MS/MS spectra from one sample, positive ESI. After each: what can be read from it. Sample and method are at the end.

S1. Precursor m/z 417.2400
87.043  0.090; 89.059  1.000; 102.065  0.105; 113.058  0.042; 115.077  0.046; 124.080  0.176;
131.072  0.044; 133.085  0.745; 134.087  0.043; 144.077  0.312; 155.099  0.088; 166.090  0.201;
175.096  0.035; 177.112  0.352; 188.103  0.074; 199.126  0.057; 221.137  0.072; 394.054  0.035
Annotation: Reads as magnesium adduct ion (MgC13H37N4O9+). tR 152 s.

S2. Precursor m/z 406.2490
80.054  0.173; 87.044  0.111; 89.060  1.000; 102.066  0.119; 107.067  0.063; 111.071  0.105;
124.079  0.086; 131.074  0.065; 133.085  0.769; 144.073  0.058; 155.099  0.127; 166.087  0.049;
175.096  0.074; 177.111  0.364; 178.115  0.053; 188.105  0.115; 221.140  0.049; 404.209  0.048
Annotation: By mass alone: 89.060 C4H9O2+, 87.044 C4H7O2+. Possible markers: 89.060 (polyethylene glycol unit). tR 152 s.

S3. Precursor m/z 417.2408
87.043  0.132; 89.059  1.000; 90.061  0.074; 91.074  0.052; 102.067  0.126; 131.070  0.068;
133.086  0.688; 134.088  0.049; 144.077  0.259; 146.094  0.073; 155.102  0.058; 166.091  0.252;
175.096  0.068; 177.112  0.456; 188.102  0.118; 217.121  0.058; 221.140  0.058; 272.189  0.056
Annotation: Reads as magnesium adduct ion (MgC13H37N4O9+). tR 152 s.

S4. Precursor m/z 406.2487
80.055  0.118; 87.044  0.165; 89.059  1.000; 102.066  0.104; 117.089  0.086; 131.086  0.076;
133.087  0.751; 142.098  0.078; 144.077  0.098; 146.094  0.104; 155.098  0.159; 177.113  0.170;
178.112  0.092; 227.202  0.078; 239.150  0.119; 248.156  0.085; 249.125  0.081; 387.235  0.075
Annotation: By mass alone: 131.086 C10H11+, 89.059 C4H9O2+, 87.044 C4H7O2+. Possible markers: 89.059 (polyethylene glycol unit). tR 153 s.

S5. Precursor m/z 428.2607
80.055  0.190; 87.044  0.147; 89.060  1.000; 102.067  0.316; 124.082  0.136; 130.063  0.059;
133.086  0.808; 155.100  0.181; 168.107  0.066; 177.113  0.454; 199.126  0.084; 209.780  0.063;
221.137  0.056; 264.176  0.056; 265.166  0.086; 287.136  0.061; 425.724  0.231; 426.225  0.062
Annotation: By mass alone: 133.086 C6H13O3+, 89.060 C4H9O2+, 87.044 C4H7O2+. Possible markers: 133.086 (polyethylene glycol unit), 89.060 (polyethylene glycol unit). tR 154 s.

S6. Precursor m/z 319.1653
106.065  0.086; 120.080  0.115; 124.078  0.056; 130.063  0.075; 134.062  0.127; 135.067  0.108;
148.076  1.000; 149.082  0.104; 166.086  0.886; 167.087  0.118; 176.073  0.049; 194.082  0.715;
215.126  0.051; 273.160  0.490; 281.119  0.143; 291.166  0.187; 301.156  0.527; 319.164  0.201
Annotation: The ion is C17H23N2O4+. A better scan would help confirm this. tR 157 s.

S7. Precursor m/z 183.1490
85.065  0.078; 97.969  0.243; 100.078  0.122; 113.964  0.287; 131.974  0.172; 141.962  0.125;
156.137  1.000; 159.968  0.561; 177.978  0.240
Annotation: Ion C10H19N2O+, likely [M+H]+ of C10H18N2O; structure open. Some main peaks are unassigned, so the spectrum may be mixed. tR 157 s.

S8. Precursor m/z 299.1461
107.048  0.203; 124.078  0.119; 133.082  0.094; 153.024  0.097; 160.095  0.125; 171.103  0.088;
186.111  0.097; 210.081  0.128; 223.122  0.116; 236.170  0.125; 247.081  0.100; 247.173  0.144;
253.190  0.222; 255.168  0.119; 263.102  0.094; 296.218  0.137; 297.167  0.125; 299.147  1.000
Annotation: Unassigned. tR 158 s.

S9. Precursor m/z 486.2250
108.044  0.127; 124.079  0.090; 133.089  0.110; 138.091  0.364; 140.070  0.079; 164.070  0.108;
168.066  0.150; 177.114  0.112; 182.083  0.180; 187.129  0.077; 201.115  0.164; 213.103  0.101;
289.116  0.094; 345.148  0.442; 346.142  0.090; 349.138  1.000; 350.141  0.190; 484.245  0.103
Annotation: By mass alone: 138.091 C8H12NO+, 108.044 C6H6NO+. tR 160 s.

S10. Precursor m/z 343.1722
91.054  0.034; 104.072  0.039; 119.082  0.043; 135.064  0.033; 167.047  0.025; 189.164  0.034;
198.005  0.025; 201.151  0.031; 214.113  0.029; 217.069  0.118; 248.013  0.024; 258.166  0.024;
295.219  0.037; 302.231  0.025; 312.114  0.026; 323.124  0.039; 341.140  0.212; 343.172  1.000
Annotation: The ion is C15H28NaO7+. This ion alone may not settle the call. tR 161 s.

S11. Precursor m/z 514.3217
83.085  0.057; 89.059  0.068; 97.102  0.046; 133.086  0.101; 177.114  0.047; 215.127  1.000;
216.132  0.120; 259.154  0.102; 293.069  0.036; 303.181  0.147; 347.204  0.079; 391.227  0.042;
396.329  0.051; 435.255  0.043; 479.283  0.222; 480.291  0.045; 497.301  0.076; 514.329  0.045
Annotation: Ion C23H48NO11+, likely [M+NH4]+ of C23H44O11; structure open. tR 167 s.
Peaks:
  479.283 C23H43O10+ (H2O + NH3 lost)
  259.154 C13H23O5+
  215.127 C11H19O4+
  133.086 C6H13O3+
  97.102 C7H13+
  89.059 C4H9O2+
  83.085 C6H11+

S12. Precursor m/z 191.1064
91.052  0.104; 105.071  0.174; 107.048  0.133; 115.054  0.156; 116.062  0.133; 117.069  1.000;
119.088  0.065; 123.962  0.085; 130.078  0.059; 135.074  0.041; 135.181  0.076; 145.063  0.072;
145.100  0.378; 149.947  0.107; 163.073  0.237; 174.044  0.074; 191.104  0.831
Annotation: Neutral losses: C2H4 to 163.073, CH2O2 to 145.100. By mass alone: 117.069 C9H9+, 115.054 C9H7+. tR 169 s.

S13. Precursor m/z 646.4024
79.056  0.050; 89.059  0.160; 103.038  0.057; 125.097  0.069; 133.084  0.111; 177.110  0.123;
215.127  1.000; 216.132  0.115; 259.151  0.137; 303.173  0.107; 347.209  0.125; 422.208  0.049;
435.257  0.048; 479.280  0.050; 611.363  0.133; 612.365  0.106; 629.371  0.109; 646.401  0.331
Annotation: Ion C29H60NO14+, likely [M+NH4]+ of C29H56O14; structure open. A better scan would help confirm this. tR 171 s.
Peaks:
  646.401 C29H60NO14+ (precursor)
  629.371 C29H57O14+ (NH3 lost)
  611.363 C29H55O13+ (H2O + NH3 lost)
  347.209 C20H29NO4+•
  303.173 C22H23O+
  215.127 C11H19O4+
  89.059 C4H9O2+
Chance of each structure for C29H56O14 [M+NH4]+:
  O=C(O)CCCCCCCC(=O)OCCOCCOCCOCCOCCOCCOCCOCCOCCOCCO (in silico) (16%)
  not listed (84%)

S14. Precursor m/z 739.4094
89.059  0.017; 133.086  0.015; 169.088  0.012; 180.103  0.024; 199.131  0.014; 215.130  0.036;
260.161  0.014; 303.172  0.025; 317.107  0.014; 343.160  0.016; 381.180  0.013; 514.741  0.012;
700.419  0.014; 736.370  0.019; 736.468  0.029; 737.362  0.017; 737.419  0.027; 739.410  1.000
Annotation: The ion is C33H64NaO16+. This ion alone may not settle the call. tR 173 s.

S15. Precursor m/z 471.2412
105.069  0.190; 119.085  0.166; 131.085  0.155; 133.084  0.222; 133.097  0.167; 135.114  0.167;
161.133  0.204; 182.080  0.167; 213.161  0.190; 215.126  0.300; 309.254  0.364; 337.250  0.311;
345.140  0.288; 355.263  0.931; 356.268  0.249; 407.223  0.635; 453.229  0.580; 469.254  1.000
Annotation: The ion is C24H39O7S+. Some main peaks are unassigned, so the spectrum may be mixed. tR 173 s.

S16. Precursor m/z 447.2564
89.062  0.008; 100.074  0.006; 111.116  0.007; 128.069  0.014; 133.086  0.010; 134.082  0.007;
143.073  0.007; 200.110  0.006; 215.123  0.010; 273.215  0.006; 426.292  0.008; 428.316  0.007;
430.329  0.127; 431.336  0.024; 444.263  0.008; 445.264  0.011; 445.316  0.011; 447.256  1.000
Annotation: The ion is C20H40NaO9+. This ion alone may not settle the call. tR 176 s.

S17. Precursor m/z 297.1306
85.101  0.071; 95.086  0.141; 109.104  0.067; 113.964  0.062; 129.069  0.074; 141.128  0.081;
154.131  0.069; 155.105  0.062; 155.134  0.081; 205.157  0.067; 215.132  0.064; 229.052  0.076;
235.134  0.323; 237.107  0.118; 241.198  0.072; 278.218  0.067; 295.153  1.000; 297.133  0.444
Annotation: The ion is C13H22NaO6+. A better scan would help confirm this. Some main peaks are unassigned, so the spectrum may be mixed. tR 179 s.

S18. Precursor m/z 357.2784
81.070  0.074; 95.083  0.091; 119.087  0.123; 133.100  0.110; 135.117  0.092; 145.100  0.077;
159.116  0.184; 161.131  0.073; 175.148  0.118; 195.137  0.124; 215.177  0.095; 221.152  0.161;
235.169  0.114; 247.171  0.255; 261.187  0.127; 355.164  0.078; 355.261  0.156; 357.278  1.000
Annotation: The ion is C24H37O2+. tR 179 s.

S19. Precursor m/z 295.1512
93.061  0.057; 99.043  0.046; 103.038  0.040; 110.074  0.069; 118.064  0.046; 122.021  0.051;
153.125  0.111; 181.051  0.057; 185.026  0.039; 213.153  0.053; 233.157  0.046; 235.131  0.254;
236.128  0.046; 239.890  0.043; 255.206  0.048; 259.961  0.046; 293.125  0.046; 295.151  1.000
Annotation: Tentative composition C14H24NaO5+. tR 180 s.

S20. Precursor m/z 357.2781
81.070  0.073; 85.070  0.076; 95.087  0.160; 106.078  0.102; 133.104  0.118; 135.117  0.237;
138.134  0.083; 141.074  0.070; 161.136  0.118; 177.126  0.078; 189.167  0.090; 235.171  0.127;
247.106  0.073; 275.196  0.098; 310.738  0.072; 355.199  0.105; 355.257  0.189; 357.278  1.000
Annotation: Tentative composition C24H37O2+. tR 181 s.

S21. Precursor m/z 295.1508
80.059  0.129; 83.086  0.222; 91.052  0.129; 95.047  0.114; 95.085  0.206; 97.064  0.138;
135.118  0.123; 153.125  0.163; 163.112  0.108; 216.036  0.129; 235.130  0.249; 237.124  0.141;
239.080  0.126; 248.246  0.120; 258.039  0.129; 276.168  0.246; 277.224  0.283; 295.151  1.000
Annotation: The ion is C14H24NaO5+. A better scan would help confirm this. tR 182 s.

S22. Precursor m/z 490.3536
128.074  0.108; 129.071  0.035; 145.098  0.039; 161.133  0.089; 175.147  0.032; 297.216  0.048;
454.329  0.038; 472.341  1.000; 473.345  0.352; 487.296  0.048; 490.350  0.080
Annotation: Tentative composition C29H48NO5+. A better scan would help confirm this. tR 184 s.
Peaks:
  490.350 C29H48NO5+ (precursor)
  472.341 C29H46NO4+ (H2O lost)

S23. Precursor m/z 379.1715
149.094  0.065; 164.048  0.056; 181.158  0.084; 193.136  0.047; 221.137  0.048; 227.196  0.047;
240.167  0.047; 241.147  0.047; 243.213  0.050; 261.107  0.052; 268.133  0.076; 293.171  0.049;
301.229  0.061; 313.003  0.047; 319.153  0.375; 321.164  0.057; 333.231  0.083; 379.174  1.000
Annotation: Tentative composition C18H28NaO7+. A better scan would help confirm this. tR 185 s.

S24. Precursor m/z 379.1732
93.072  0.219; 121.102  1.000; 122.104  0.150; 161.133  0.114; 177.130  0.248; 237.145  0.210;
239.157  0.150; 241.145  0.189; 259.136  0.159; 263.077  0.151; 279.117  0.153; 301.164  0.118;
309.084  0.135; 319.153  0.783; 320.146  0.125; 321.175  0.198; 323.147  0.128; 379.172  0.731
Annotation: Ion C18H28NaO7+, likely [M+Na]+ of C18H28O7; structure open. A better scan would help confirm this. tR 187 s.
Peaks:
  379.172 C18H28NaO7+ (precursor)
  319.153 C18H23O5+ (H5NaO2 lost)
  301.164 C15H25O6+ (C3H3NaO lost)
  237.145 C12H22NaO3+ (C6H6O4 lost)
  121.102 C9H13+

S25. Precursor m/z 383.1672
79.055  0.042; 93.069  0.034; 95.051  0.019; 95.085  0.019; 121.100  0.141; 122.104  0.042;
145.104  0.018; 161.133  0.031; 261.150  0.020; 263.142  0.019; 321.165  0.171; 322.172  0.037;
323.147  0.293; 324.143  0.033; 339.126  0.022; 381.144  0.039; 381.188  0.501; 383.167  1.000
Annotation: Tentative composition C17H28NaO8+. A better scan would help confirm this. tR 187 s.
Peaks:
  383.167 C17H28NaO8+ (precursor)
  323.147 C17H23O6+ (H5NaO2 lost)
  321.165 C16H26NaO5+ (CH2O3 lost)
  161.133 C12H17+
  121.100 C9H13+
  93.069 C7H9+

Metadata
Organism or sample type: Homo sapiens
Mass spectrometer: maXis
Material: feces (swab extract)
Method: RP C18 LC-MS/MS positive, maXis qTOF
Extract: 90% ethanol
Dataset: AMG 500 antibiotics 09222016
